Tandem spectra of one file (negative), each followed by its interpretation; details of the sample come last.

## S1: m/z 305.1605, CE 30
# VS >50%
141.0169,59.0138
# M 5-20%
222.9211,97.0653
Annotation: Tentative composition C14H25O7-. A better scan would help confirm this. The spectrum may be mixed. Retention time: 20.3 min.

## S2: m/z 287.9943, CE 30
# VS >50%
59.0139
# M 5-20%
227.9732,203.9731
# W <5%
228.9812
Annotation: Neutral losses: C2H4O2 to 227.9732. Formula candidates: C6H11NO8PS- (score 0.39, explains 100%). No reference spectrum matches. Retention time: 20.3 min.

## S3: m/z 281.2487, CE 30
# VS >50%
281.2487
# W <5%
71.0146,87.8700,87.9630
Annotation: Tentative composition C18H33O2-. A better scan would help confirm this. Retention time: 20.3 min.

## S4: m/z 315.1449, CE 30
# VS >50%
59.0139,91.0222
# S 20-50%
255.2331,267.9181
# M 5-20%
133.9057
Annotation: Composition C15H23O7-; not identified further. A better scan would help confirm this. Some main peaks are unassigned, so the spectrum may be mixed. The spectrum may be mixed. Retention time: 20.4 min.

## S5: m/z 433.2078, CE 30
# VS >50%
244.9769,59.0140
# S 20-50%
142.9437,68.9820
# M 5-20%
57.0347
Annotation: Composition C20H33O10-; not identified further. A better scan would help confirm this. Some main peaks are unassigned, so the spectrum may be mixed. The spectrum may be mixed. Retention time: 20.4 min.

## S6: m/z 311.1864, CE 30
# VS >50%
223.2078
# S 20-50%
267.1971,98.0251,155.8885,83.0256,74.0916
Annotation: Tentative composition C17H27O5-. A better scan would help confirm this. The spectrum may be mixed. Retention time: 20.4 min.

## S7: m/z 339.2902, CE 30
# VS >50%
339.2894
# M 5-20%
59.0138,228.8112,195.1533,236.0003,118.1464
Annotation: Tentative composition C21H39O3-. The spectrum may be mixed. Retention time: 20.4 min.

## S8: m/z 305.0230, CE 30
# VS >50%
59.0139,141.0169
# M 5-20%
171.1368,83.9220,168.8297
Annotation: Probably not a sample metabolite as such: salt cluster ion, C8H12O8Na3-. A better scan would help confirm this. The spectrum may be mixed. Retention time: 20.4 min.

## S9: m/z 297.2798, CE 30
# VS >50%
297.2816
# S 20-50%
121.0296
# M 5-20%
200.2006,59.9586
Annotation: Tentative composition C19H37O2-. The spectrum may be mixed. Retention time: 20.4 min.

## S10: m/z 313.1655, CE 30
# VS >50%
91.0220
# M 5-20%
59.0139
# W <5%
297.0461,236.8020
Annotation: Tentative composition C16H25O6-. Another ion of the same compound would help confirm this. Some main peaks are unassigned, so the spectrum may be mixed. The spectrum may be mixed. Retention time: 20.4 min.

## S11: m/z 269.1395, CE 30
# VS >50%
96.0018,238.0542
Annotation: Tentative composition C14H21O5-. A better scan would help confirm this. The spectrum may be mixed. Retention time: 20.4 min.

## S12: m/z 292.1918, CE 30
# VS >50%
61.9883,193.1603 [C13H21O-]
# S 20-50%
248.2029 [C16H26NO-],59.0138 [C2H3O2-]
# M 5-20%
173.0302,178.7906
Annotation: Tentative composition C17H26NO3-. A better scan would help confirm this. Retention time: 20.4 min.

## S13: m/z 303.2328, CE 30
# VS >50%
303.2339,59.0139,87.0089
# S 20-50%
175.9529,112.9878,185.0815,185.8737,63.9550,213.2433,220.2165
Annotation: Tentative composition C20H31O2-. A better scan would help confirm this. Some main peaks are unassigned, so the spectrum may be mixed. The spectrum may be mixed. Retention time: 20.4 min.

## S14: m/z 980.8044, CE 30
# VS >50%
267.2330 [C17H31O2-]
# S 20-50%
980.8024 [precursor]
# M 5-20%
281.2471,730.5668,712.5664 [C41H79NO6P-],268.2364
# W <5%
267.1966,959.1955,111.8495
Annotation: Tentative composition C58H111NO8P-. Retention time: 20.4 min.

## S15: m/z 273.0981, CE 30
# VS >50%
59.0139 [C2H3O2-],273.0979 [precursor],213.0768 [C10H13O5-]
# S 20-50%
87.0085 [C3H3O3-],247.2875
Annotation: Tentative composition C12H17O7-. The spectrum may be mixed. Retention time: 20.4 min.

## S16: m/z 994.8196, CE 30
# VS >50%
281.2488 [C18H33O2-]
# S 20-50%
994.8235 [precursor]
# M 5-20%
279.2328 [C18H31O2-],282.2535,730.5773 [C41H81NO7P-]
# W <5%
281.2087
Annotation: Ion C59H113NO8P-, likely [M-H]- of C59H114NO8P; structure open. Likely class: Glycerophospholipids. Retention time: 20.4 min.
Ranked candidates for C59H114NO8P [M-H]-: 27% CCCCCCCCC=CCCCCCCCC(=O)OC(COC=CCCCCCCCCCCCCCCCC)COP(=O)(O)OCCNC(=O)CCCCCCCCCCCCCCCCC | 73% none of these

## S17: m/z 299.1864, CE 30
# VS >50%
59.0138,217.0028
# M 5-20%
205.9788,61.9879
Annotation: Composition C16H27O5-; not identified further. A better scan would help confirm this. The spectrum may be mixed. Retention time: 20.4 min.

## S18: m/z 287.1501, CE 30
# VS >50%
59.0138 [C2H3O2-]
# M 5-20%
227.9735,203.9731
# W <5%
185.9633,228.9811
Annotation: Tentative composition C14H23O6-. The spectrum may be mixed. Retention time: 20.4 min.

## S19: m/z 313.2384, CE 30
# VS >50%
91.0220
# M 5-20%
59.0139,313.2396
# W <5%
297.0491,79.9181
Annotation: Tentative composition C18H33O4-. A better scan would help confirm this. Some main peaks are unassigned, so the spectrum may be mixed. The spectrum may be mixed. Retention time: 20.4 min.

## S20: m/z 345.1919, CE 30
# VS >50%
59.0139 [C2H3O2-]
# S 20-50%
321.6912,58.9556
Annotation: Composition C17H29O7-; not identified further. A better scan would help confirm this. The spectrum may be mixed. Retention time: 20.4 min.

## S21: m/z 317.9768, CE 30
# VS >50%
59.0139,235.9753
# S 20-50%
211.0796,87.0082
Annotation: Probably not a sample metabolite as such: salt cluster ion, C6H11NO8PNaK-. A better scan would help confirm this. The spectrum may be mixed. Retention time: 20.4 min.

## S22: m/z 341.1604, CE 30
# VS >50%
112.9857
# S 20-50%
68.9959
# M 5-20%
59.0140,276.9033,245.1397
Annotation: Tentative composition C17H25O7-. Another ion of the same compound would help confirm this. Some main peaks are unassigned, so the spectrum may be mixed. The spectrum may be mixed. Retention time: 20.4 min.

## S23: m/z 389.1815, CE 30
# VS >50%
59.0138 [C2H3O2-]
Annotation: Tentative composition C18H29O9-. The spectrum may be mixed. Retention time: 20.4 min.

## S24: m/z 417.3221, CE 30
# VS >50%
59.0139 [C2H3O2-]
# M 5-20%
127.0770 [C7H11O2-],59.9184,263.8693,217.8150
Annotation: Tentative composition C23H45O6-. The spectrum may be mixed. Retention time: 20.4 min.

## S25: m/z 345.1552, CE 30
# VS >50%
59.0140 [C2H3O2-]
# S 20-50%
345.1575 [precursor],87.0088 [C3H3O3-],337.7494,132.1183
Annotation: Tentative composition C16H25O8-. Retention time: 20.4 min.

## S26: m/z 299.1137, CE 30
# VS >50%
59.0137 [C2H3O2-],217.0041
# M 5-20%
161.0158,82.0966
Annotation: Composition C14H19O7-; not identified further. A better scan would help confirm this. The spectrum may be mixed. Retention time: 20.4 min.

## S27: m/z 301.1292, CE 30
# VS >50%
121.0294 [C7H5O2-]
# S 20-50%
59.0138 [C2H3O2-]
# M 5-20%
79.0277
Annotation: Tentative composition C14H21O7-. The spectrum may be mixed. Retention time: 20.4 min.

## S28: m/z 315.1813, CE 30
# VS >50%
59.0138 [C2H3O2-]
# S 20-50%
255.2322,315.1851 [precursor],143.0711 [C7H11O3-],132.9532
# M 5-20%
87.0088 [C3H3O3-],240.1273
Annotation: Tentative composition C16H27O6-. The spectrum may be mixed. Retention time: 20.4 min.

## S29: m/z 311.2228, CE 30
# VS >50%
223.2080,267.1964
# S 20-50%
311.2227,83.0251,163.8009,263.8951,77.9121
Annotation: Composition C18H31O4-; not identified further. A better scan would help confirm this. The spectrum may be mixed. Retention time: 20.4 min.

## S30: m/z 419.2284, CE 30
# VS >50%
59.0137 [C2H3O2-]
# S 20-50%
67.0422,72.0945,73.0298 [C3H5O2-]
Annotation: Tentative composition C20H35O9-. A better scan would help confirm this. The spectrum may be mixed. Retention time: 20.4 min.

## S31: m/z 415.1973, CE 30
# VS >50%
59.0139 [C2H3O2-],87.0087 [C3H3O3-]
# S 20-50%
125.1695,157.9011
Annotation: Tentative composition C20H31O9-. A better scan would help confirm this. The spectrum may be mixed. Retention time: 20.4 min.

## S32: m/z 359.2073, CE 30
# VS >50%
59.0139 [C2H3O2-]
# S 20-50%
112.9860
# M 5-20%
299.2598,53.0607
Annotation: Tentative composition C18H31O7-. The spectrum may be mixed. Retention time: 20.4 min.

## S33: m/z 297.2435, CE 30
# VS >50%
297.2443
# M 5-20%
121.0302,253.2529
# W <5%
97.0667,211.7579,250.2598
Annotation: Composition C18H33O3-; not identified further. Retention time: 20.4 min.

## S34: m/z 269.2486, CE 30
# VS >50%
269.2497 [precursor]
# M 5-20%
59.0140 [C2H3O2-],186.9980
Annotation: Composition C17H33O2-; not identified further. A better scan would help confirm this. The spectrum may be mixed. Retention time: 20.4 min.

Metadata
Species: Caenorhabditis elegans
Mass spectrometer: Thermo Orbitrap ID-X Tribrid
Study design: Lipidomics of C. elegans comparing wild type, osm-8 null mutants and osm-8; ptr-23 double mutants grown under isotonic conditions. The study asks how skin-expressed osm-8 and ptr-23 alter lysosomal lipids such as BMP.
Method: negative mode lipidomics, C18
Genotype: osm-8(dr170) mutant
Material: whole worms (day 1 adults)
Medium: NGM plates with OP50, 51 mM NaCl
Time: day 1 adult
Study: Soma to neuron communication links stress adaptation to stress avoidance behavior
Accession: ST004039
